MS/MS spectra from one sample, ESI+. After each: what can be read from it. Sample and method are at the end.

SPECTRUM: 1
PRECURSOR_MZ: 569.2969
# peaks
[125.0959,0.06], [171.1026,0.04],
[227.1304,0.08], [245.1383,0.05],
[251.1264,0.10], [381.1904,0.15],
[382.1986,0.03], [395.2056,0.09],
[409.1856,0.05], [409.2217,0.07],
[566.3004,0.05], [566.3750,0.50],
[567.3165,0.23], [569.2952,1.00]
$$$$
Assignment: Unassigned. Eluted at 5.9 min.

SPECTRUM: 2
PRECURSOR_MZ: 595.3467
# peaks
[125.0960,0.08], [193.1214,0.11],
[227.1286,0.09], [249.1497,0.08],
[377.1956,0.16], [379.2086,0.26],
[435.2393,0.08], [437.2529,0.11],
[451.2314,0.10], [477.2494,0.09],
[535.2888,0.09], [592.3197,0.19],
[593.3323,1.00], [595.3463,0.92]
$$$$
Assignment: Tentative composition C30H52NaO10+. Eluted at 5.9 min.

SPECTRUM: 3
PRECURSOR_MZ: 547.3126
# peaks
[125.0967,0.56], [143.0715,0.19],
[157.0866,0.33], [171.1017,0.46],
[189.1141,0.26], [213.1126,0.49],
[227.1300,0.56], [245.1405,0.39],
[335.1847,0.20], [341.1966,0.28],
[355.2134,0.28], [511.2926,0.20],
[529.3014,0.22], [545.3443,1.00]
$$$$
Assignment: Neutral losses: H2O to 529.3014, 2 H2O to 511.2926. Eluted at 5.9 min.

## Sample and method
Source: Homo sapiens
Instrument: maXis
Preparation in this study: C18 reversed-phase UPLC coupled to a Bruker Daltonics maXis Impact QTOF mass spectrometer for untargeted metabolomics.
Method: C18 RP-UPLC, Bruker maXis Impact
Title: ONR Fecal match - ONR Plasma match
